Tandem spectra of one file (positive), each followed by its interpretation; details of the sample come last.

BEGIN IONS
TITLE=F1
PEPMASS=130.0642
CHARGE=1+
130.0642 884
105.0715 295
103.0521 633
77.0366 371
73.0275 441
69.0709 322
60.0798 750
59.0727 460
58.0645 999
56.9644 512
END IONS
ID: Ion formula C9H8N+; adduct and structure open. This scan alone may not settle the call. Some main peaks are unassigned, so the spectrum may be mixed. RT 82 s.

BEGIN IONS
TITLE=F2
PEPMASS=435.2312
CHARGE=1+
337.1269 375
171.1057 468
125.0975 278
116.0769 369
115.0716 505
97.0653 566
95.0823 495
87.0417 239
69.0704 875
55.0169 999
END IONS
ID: By mass alone: 69.0704 C5H9+, 55.0169 C3H3O+. No confident formula. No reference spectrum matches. RT 116 s.

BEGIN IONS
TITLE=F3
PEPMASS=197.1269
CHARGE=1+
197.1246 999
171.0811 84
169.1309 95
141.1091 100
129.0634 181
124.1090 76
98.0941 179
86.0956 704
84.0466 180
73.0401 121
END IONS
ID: Mass differences fit CO to 169.1309, C5H8 to 129.0634. By mass alone: 86.0956 C5H12N+, 73.0401 C2H5N2O+. Commonly read as 86.0956 (leucine or isoleucine immonium), though other structures fit. No confident formula. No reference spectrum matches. RT 80 s.

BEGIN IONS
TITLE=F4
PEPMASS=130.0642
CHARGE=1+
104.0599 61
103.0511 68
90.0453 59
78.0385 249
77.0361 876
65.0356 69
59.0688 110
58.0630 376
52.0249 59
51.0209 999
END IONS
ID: Ion formula C9H8N+; adduct and structure open. This scan alone may not settle the call. Some main peaks are unassigned, so the spectrum may be mixed. RT 86 s.

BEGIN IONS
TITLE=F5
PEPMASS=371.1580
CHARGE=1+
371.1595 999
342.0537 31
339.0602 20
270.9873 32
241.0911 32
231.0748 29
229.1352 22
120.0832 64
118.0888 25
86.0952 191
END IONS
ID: By mass alone: 86.0952 C5H12N+. Commonly read as 86.0952 (leucine or isoleucine immonium), though other structures fit. No confident formula. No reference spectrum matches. RT 82 s.

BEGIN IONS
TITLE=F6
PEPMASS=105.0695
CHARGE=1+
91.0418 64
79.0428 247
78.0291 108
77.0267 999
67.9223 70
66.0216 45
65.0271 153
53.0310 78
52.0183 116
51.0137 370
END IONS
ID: Tentative composition C8H9+. This scan alone may not settle the call. Some main peaks are unassigned, so the spectrum may be mixed. RT 120 s.

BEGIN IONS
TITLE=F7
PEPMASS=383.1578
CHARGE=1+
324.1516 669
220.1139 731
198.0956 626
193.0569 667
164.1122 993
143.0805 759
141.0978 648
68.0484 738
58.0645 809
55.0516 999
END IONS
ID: By mass alone: 58.0645 C3H8N+. No confident formula. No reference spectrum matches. RT 88 s.

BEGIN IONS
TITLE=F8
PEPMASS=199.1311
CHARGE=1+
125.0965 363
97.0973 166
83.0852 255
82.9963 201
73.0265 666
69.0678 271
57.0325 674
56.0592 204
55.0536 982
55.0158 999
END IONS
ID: C11H19O3+; most likely C11H18O3 as [M+H]+. No structure assigned. This scan alone may not settle the call. RT 95 s.
Peak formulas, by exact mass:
  125.0965 C8H13O+ loss of C3H6O2
  83.0852 C6H11+
  73.0265 C3H5O2+
  57.0325 C3H5O+
  55.0536 C4H7+

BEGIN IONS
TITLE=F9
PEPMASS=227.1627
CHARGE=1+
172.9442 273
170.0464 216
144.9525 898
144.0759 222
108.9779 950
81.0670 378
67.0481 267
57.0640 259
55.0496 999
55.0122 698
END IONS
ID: Ion formula C13H23O3+; adduct and structure open. This scan alone may not settle the call. Some main peaks are unassigned, so the spectrum may be mixed. RT 113 s.

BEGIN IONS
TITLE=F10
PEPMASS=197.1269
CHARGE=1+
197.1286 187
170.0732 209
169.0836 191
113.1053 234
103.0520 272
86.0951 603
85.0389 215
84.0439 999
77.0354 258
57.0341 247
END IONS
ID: [M+H]+ of C10H16N2O2; best candidate, uncertain: Fasoracetam, O=C1CCC(C(=O)N2CCCCC2)N1. RT 80 s.
Structure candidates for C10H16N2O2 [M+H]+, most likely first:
  Fasoracetam, O=C1CCC(C(=O)N2CCCCC2)N1: 0.58
  not listed: 0.42
Peak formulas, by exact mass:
  197.1286 C10H17N2O2+ precursor
  86.0951 C5H12N+
  85.0389 C3H5N2O+
  84.0439 C4H6NO+
  57.0341 C3H5O+

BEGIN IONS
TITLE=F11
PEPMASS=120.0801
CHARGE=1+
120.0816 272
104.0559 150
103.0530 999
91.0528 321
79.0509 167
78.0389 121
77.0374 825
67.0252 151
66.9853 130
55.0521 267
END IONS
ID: Ion formula C8H10N+; adduct and structure open. This scan alone may not settle the call. RT 93 s.
Peak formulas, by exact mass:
  120.0816 C8H10N+ precursor
  103.0530 C8H7+ loss of NH3
  91.0528 C7H7+ loss of CH3N
  77.0374 C6H5+ loss of C2H5N

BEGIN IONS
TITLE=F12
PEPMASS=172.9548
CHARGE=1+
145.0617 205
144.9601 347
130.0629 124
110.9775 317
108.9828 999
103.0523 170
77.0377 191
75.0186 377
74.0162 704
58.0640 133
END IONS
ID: Tentative composition C7H3Cl2O+. Possibly formed in the source. RT 114 s.
Peak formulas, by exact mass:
  144.9601 C6H3Cl2+ loss of CO

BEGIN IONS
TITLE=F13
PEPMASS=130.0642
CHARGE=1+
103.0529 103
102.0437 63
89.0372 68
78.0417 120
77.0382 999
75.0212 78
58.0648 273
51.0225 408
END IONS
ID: Ion formula C9H8N+; adduct and structure open. This scan alone may not settle the call. RT 80 s.
Peak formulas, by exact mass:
  103.0529 C8H7+ loss of HCN
  89.0372 C7H5+ loss of C2H3N
  77.0382 C6H5+ loss of C3H3N
  51.0225 C4H3+ loss of C5H5N

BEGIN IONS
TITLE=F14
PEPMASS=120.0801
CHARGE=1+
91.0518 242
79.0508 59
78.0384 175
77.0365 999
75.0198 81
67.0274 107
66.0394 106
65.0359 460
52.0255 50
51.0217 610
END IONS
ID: Ion formula C8H10N+; adduct and structure open. This scan alone may not settle the call. Some main peaks are unassigned, so the spectrum may be mixed. RT 91 s.

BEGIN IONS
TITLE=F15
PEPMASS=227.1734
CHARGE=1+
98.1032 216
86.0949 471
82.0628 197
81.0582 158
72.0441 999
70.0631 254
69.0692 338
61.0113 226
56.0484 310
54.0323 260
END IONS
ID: C12H23N2O2+; most likely C12H22N2O2 as [M+H]+. No structure assigned. RT 88 s.
Peak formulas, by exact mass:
  86.0949 C5H12N+
  72.0441 C3H6NO+
  69.0692 C5H9+
  56.0484 C3H6N+
  54.0323 C3H4N+

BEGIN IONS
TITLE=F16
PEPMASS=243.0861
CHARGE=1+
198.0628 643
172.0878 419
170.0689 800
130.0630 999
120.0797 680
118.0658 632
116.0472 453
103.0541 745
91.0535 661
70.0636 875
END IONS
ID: Tentative composition C12H11N4O2+. Some main peaks are unassigned, so the spectrum may be mixed. RT 80 s.

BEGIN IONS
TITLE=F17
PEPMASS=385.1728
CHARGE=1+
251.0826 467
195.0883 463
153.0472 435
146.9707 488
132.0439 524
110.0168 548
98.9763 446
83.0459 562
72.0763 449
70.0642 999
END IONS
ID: By mass alone: 70.0642 C4H8N+. Commonly read as 70.0642 (proline immonium), though other structures fit. No confident formula. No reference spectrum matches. RT 92 s.

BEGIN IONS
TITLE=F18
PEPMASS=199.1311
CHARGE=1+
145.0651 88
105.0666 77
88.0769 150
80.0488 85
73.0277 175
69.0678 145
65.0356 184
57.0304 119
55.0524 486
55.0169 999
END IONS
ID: C11H19O3+; most likely C11H18O3 as [M+H]+. No structure assigned. This scan alone may not settle the call. RT 95 s.
Peak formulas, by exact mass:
  73.0277 C3H5O2+
  55.0169 C3H3O+

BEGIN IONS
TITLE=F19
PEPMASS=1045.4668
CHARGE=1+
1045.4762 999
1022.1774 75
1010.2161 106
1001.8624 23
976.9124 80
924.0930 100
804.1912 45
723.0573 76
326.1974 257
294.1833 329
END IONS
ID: Ion formula C46H77O26+; adduct and structure open. This ion alone may not settle the call. RT 99 s.

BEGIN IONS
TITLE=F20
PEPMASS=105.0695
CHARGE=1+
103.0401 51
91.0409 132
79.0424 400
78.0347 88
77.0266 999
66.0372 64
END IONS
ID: Ion formula C8H9+; adduct and structure open. This scan alone may not settle the call. RT 120 s.

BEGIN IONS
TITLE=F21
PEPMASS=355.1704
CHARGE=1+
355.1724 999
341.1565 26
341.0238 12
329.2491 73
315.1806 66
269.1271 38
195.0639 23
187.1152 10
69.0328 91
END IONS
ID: C16H28NaO7+; most likely C16H28O7 as [M+Na]+. No structure assigned. This scan alone may not settle the call. RT 115 s.
Structure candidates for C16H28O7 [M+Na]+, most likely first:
  CCCCCC(O)CC(=O)OC(C)CC(=O)OC(C)CC(=O)O (in silico): 0.11
  not listed: 0.89
Peak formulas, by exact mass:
  355.1724 C16H28NaO7+ precursor
  341.1565 C15H26NaO7+ loss of CH2
  315.1806 C16H27O6+ loss of HNaO
  69.0328 C4H5O+

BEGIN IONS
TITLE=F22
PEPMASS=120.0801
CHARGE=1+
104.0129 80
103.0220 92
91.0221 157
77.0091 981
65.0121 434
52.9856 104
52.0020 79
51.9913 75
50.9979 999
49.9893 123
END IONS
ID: Tentative composition C8H10N+. This scan alone may not settle the call. Some main peaks are unassigned, so the spectrum may be mixed. RT 90 s.

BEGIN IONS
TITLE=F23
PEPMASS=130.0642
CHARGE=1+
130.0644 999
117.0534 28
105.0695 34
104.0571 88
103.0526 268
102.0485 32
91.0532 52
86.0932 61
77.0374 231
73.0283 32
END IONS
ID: Ion formula C9H8N+; adduct and structure open. This scan alone may not settle the call. RT 80 s.
Peak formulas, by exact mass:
  130.0644 C9H8N+ precursor
  103.0526 C8H7+ loss of HCN
  91.0532 C7H7+ loss of C2HN
  77.0374 C6H5+ loss of C3H3N

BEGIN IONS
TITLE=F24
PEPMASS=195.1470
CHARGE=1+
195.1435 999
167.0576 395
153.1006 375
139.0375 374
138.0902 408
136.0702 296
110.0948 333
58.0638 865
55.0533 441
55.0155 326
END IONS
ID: Mass differences fit C3H6 to 153.1006. By mass alone: 58.0638 C3H8N+, 55.0533 C4H7+. Candidate ion formulas, none certain: C11H19N2O+ 0.10. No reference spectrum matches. RT 94 s.

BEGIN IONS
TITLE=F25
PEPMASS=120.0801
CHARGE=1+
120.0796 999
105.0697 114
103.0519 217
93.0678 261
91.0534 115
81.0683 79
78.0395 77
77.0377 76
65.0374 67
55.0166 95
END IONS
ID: Ion formula C8H10N+; adduct and structure open. RT 93 s.

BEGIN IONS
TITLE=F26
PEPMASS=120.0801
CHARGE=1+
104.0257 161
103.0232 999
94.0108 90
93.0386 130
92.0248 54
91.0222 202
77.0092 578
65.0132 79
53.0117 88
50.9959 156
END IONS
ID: Tentative composition C8H10N+. Some main peaks are unassigned, so the spectrum may be mixed. RT 90 s.

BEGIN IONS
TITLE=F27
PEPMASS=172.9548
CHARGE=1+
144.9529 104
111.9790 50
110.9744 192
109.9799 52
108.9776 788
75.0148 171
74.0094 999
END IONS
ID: Tentative composition C7H3Cl2O+. This scan alone may not settle the call. Some main peaks are unassigned, so the spectrum may be mixed. RT 112 s.

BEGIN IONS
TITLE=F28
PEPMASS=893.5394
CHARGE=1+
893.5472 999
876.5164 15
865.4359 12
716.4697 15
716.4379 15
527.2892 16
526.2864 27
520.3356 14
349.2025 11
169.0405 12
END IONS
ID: Mass differences fit NH3 to 876.5164. No confident formula. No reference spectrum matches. RT 122 s.

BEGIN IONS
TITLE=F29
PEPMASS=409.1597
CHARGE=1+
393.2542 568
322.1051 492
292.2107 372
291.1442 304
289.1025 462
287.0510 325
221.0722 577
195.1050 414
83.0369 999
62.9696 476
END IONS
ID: Tentative composition C22H26NaO6+. This scan alone may not settle the call. RT 120 s.

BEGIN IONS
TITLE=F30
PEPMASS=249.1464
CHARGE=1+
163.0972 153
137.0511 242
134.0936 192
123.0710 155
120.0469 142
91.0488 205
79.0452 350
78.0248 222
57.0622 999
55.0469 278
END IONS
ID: Ion formula C13H22NaO3+; adduct and structure open. This ion alone may not settle the call. Some main peaks are unassigned, so the spectrum may be mixed. RT 122 s.

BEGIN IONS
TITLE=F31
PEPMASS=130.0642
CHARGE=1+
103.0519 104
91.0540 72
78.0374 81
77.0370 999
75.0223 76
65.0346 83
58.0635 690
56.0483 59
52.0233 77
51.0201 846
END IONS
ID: Ion formula C9H8N+; adduct and structure open. This scan alone may not settle the call. Some main peaks are unassigned, so the spectrum may be mixed. RT 92 s.

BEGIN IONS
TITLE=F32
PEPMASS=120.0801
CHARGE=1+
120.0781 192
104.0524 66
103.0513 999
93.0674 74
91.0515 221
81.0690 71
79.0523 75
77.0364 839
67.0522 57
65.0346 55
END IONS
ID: Ion formula C8H10N+; adduct and structure open. This scan alone may not settle the call. RT 91 s.

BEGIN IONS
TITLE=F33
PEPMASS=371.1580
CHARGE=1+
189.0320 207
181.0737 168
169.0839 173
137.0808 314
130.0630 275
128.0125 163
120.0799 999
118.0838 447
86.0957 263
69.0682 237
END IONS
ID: By mass alone: 86.0957 C5H12N+, 69.0682 C5H9+. Commonly read as 86.0957 (leucine or isoleucine immonium), though other structures fit. No confident formula. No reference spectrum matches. RT 82 s.

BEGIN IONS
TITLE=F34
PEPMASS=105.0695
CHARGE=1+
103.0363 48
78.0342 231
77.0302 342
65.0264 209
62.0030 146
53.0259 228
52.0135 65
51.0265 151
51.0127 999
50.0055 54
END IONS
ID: Tentative composition C8H9+. Some main peaks are unassigned, so the spectrum may be mixed. RT 120 s.

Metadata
Source: Antarctic bacteria
Mass spectrometer: Agilent QTOF
Preparation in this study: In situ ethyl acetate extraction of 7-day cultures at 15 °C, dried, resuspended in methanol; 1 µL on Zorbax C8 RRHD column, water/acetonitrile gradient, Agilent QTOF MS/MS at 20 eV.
Treatment: sodium nitroprusside (SNP)
Study: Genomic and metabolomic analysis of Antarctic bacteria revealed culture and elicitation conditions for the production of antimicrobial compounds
